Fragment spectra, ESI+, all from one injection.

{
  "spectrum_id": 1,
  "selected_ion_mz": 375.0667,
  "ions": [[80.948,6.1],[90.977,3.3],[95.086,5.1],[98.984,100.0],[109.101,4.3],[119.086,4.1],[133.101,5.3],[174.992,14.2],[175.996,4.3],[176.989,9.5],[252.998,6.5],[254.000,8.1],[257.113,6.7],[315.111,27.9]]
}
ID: By mass alone: 133.101 C10H13+, 95.086 C7H11+. tR 9.5 min.

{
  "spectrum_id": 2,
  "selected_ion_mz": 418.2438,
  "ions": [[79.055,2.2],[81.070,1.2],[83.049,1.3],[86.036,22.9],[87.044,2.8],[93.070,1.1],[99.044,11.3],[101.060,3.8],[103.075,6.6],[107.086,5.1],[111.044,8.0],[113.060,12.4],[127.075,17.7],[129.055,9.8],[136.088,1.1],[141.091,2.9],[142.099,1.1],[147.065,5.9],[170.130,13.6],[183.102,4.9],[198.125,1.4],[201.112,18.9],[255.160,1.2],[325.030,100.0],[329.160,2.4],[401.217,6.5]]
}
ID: Composition C20H36NO8+; not identified further. Much of the strong signal is not assigned to this ion. tR 9.7 min.

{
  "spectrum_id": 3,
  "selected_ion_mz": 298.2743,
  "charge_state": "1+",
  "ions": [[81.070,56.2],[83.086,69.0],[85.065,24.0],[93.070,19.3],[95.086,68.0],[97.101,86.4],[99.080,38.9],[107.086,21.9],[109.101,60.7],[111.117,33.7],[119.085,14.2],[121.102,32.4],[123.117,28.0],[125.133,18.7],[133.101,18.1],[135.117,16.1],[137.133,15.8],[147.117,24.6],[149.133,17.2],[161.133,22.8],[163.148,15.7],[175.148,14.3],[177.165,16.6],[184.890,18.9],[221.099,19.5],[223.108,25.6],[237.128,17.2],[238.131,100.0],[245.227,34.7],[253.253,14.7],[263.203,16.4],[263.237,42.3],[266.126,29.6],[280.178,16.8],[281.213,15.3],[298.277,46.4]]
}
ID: Composition C18H36NO2+; not identified further. tR 10.4 min.
Peaks:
  81.070: C6H9+
  83.086: C6H11+
  85.065: C5H9O+
  93.070: C7H9+
  95.086: C7H11+
  97.101: C7H13+
  99.080: C6H11O+ (C12H25NO lost)
  107.086: C8H11+ (C10H25NO2 lost)
  109.101: C8H13+ (C10H23NO2 lost)
  111.117: C8H15+ (C10H21NO2 lost)
  119.085: C9H11+ (C9H25NO2 lost)
  121.102: C9H13+ (C9H23NO2 lost)
  123.117: C9H15+ (C9H21NO2 lost)
  125.133: C9H17+ (C9H19NO2 lost)
  133.101: C10H13+ (C8H23NO2 lost)
  135.117: C10H15+ (C8H21NO2 lost)
  137.133: C10H17+ (C8H19NO2 lost)
  147.117: C11H15+ (C7H21NO2 lost)
  149.133: C11H17+ (C7H19NO2 lost)
  161.133: C12H17+ (C6H19NO2 lost)
  163.148: C12H19+ (C6H17NO2 lost)
  245.227: C18H29+ (2 H2O + NH3 lost)
  253.253: C17H33O+ (CH3NO lost)
  263.237: C18H31O+ (H2O + NH3 lost)
  298.277: C18H36NO2+ (precursor)

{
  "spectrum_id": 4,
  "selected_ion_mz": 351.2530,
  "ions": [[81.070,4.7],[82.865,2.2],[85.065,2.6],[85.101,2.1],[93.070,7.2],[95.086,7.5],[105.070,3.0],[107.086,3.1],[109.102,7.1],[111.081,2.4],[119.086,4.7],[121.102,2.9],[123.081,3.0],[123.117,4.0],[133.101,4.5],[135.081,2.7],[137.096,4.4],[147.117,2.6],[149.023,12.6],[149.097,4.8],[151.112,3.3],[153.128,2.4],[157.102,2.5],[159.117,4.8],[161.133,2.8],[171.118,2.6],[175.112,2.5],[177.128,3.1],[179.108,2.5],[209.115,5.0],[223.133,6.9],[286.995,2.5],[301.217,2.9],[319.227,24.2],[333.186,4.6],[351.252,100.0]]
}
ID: C21H35O4+; most likely C21H34O4 as [M+H]+. No structure assigned. tR 10.7 min.
Peaks:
  81.070: C6H9+
  85.065: C5H9O+
  85.101: C6H13+
  93.070: C7H9+
  95.086: C7H11+
  105.070: C8H9+
  107.086: C8H11+
  109.102: C8H13+
  111.081: C7H11O+
  119.086: C9H11+
  121.102: C9H13+
  123.081: C8H11O+
  123.117: C9H15+
  133.101: C10H13+
  135.081: C9H11O+
  137.096: C9H13O+
  147.117: C11H15+
  149.023: C8H5O3+
  149.097: C10H13O+
  151.112: C10H15O+
  153.128: C10H17O+ (C11H18O3 lost)
  159.117: C12H15+ (C9H20O4 lost)
  161.133: C12H17+ (C9H18O4 lost)
  171.118: C13H15+ (C8H20O4 lost)
  175.112: C12H15O+ (C9H20O3 lost)
  177.128: C12H17O+ (C9H18O3 lost)
  223.133: C13H19O3+ (C8H16O lost)
  301.217: C20H29O2+ (CH6O2 lost)
  319.227: C20H31O3+ (CH4O lost)
  351.252: C21H35O4+ (precursor)

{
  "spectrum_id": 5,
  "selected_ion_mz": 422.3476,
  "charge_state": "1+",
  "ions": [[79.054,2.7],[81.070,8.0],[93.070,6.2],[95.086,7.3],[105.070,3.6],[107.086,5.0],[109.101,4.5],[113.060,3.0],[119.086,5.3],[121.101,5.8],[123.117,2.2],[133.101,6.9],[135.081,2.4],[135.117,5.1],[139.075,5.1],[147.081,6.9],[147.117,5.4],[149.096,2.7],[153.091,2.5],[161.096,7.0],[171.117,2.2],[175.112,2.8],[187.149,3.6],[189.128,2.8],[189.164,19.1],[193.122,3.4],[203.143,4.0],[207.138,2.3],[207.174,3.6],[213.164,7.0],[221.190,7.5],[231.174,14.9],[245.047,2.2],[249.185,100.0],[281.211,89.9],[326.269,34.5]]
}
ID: Composition C22H48NO6+; not identified further. This scan alone may not settle the call. Much of the strong signal is not assigned to this ion. tR 10.8 min.

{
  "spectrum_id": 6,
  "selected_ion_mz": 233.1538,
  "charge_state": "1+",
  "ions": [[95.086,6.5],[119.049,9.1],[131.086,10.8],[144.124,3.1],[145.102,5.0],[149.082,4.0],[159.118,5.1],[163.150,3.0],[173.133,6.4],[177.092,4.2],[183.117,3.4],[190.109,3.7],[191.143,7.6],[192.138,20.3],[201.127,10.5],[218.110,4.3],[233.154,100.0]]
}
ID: Composition C15H21O2+; not identified further. tR 10.8 min.
Peaks:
  95.086: C7H11+ (C8H10O2 lost)
  119.049: C8H7O+ (C7H14O lost)
  131.086: C10H11+ (C5H10O2 lost)
  145.102: C11H13+ (C4H8O2 lost)
  159.118: C12H15+ (C3H6O2 lost)
  173.133: C13H17+ (C2H4O2 lost)
  177.092: C11H13O2+ (C4H8 lost)
  183.117: C14H15+ (CH6O2 lost)
  191.143: C13H19O+ (C2H2O lost)
  201.127: C14H17O+ (CH4O lost)
  233.154: C15H21O2+ (precursor)

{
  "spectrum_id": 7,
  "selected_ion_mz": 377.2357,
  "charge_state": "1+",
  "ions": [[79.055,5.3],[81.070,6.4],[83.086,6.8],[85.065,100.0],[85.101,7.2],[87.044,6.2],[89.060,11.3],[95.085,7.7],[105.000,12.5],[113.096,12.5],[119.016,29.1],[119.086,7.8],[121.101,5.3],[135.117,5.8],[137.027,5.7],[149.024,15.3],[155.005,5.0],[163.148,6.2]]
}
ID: C19H37O5S+; most likely C19H36O5S as [M+H]+. No structure assigned. Class: Carboxylic acids and derivatives. This scan alone may not settle the call. tR 10.9 min.
Peaks:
  79.055: C6H7+
  81.070: C6H9+
  83.086: C6H11+
  85.065: C5H9O+
  85.101: C6H13+
  87.044: C4H7O2+
  95.085: C7H11+
  105.000: C3H5O2S+
  113.096: C7H13O+
  119.016: C4H7O2S+
  119.086: C9H11+
  121.101: C9H13+
  135.117: C10H15+
  137.027: C4H9O3S+
  163.148: C12H19+

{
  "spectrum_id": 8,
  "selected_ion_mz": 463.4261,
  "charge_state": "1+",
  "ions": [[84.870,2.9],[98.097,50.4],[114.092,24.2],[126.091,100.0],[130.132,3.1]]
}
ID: Tentative formulas, best first: C29H55N2O2+ 0.82. The first would be C29H54N2O2 as [M+H]+. Assuming C29H55N2O2+: main product ions: 126.091 C7H12NO+, 114.092 C6H12NO+, 98.097 C6H12N+. tR 11.1 min.

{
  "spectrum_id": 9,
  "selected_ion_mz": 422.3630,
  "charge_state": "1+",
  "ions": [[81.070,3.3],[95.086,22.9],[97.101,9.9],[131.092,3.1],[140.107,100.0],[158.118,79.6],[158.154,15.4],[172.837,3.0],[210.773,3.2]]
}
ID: C26H48NO3+; most likely C26H47NO3 as [M+H]+. No structure assigned. tR 11.4 min.
Peaks:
  95.086: C7H11+
  97.101: C7H13+
  140.107: C8H14NO+
  158.118: C8H16NO2+
  158.154: C9H20NO+

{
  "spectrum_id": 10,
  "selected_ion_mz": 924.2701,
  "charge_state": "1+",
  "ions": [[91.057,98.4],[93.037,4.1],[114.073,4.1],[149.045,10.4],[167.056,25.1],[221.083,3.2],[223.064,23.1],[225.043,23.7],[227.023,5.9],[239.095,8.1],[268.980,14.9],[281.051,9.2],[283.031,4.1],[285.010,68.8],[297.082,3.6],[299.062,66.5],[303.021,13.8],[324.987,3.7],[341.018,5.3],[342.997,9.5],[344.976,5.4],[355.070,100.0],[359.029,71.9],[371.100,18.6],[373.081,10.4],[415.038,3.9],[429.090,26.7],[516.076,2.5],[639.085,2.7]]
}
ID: Reads as siloxane background ion. tR 12.0 min.

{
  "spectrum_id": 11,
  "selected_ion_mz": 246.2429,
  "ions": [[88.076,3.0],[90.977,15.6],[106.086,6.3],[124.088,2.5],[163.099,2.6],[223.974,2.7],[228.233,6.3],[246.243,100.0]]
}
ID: Composition C14H32NO2+; not identified further. tR 13.1 min.

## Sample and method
Source given for the study: environmental samples
MS platform: Q Exactive
Sample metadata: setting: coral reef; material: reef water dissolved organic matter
Study: Moorea2021 Diel PearlJam Recharge
